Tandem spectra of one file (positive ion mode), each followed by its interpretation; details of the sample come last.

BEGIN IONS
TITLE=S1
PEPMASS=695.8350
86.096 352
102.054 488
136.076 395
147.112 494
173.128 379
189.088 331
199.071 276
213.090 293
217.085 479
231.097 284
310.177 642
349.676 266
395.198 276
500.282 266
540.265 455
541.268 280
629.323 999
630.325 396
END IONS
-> Fragments with one fitting formula: 147.112 C6H15N2O2+, 102.054 C4H8NO2+, 86.096 C5H12N+. Often a marker: 86.096 (leucine or isoleucine immonium); isomers are possible. It comes off at 3.3 min.

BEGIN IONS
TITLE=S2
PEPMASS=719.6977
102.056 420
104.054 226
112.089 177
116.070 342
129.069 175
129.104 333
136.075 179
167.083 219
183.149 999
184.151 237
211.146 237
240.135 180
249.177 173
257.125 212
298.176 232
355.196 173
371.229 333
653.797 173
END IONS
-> Fragments with one fitting formula: 116.070 C5H10NO2+, 102.056 C4H8NO2+. It comes off at 3.5 min.

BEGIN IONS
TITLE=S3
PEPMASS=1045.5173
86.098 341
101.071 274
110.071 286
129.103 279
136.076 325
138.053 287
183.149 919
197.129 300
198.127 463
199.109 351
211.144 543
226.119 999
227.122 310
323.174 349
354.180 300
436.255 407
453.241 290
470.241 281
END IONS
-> Fragments with one fitting formula: 101.071 C4H9N2O+, 86.098 C5H12N+. Often a marker: 86.098 (leucine or isoleucine immonium); isomers are possible. It comes off at 5.0 min.

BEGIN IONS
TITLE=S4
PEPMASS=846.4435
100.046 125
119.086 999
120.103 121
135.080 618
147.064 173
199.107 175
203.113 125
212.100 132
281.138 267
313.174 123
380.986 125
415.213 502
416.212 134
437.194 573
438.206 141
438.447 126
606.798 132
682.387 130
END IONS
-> Fragments with one fitting formula: 120.103 C5H14NO2+. It comes off at 6.0 min.

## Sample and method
Source: Homo sapiens
Acquired on: maXis
Study design: Untargeted LC-MS metabolomics of human breast milk samples to detect maternal drugs and dietary compounds in milk. The runs are milk samples from mothers plus blanks; there is no experimental group design.
Method: RPLC positive mode, maXis impact HD
Material: breast milk
Project: human breast milk metabolomics (positive mode)
